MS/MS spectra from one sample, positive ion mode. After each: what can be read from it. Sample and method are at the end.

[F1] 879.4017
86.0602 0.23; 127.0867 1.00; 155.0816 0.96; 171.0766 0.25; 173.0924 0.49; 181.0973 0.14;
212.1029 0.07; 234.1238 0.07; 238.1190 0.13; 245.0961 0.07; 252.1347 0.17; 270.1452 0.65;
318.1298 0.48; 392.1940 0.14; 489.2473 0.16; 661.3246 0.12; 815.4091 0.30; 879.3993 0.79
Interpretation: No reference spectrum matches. No formula scored well. By mass alone: 171.0766 C7H11N2O3+, 86.0602 C4H8NO+. tR 1.7 min.

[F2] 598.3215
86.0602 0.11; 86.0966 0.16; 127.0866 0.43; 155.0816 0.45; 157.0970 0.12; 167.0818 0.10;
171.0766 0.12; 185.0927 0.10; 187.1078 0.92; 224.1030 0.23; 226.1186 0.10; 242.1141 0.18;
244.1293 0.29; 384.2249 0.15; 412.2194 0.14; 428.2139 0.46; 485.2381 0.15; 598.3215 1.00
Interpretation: Ion formula probably C26H44N7O9+. A better scan would help confirm this. Confidence 0.74. tR 1.7 min.
Peaks:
  86.0602 = C4H8NO+
  86.0966 = C5H12N+
  157.0970 = C7H13N2O2+
  167.0818 = C8H11N2O2+
  171.0766 = C7H11N2O3+
  185.0927 = C8H13N2O3+
  187.1078 = C8H15N2O3+
  224.1030 = C10H14N3O3+
  226.1186 = C10H16N3O3+
  244.1293 = C10H18N3O4+
  412.2194 = C18H30N5O6+ loss of C8H14N2O3
  428.2139 = C18H30N5O7+ loss of C8H14N2O2
  598.3215 = precursor

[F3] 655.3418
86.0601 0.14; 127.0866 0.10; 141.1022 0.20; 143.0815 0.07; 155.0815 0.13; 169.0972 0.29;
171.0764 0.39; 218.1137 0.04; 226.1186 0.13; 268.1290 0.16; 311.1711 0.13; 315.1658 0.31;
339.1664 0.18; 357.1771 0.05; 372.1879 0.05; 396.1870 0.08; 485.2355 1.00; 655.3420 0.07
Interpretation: Likely formula C28H46N8O10 ([M+H]+, ion C28H47N8O10+). Confidence 0.81. tR 1.8 min.
Peaks:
  86.0601 = C4H8NO+
  141.1022 = C7H13N2O+
  143.0815 = C6H11N2O2+
  169.0972 = C8H13N2O2+
  171.0764 = C7H11N2O3+
  218.1137 = C8H16N3O4+
  226.1186 = C10H16N3O3+
  268.1290 = C12H18N3O4+
  485.2355 = C20H33N6O8+ loss of C8H14N2O2
  655.3420 = precursor

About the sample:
Organism or sample type: Bacillus
Mass spectrometer: Q Exactive
Preparation in this study: Bacteria grown on solid KB agar; agar extracts analysed by LC-MS/MS on a Q Exactive.
Study design: Interaction between Pseudomonas sp. 1606 and Bacillus velezensis FZB42 grown on solid KB medium. Monocultures, co-cultures with FZB42 and mutants, and interaction areas were sampled at 24 h and 48 h.
Time: 48 h
Strain: FZB42
Study: Pseud Bac interaction
Tags: Bacterial interactions
MassIVE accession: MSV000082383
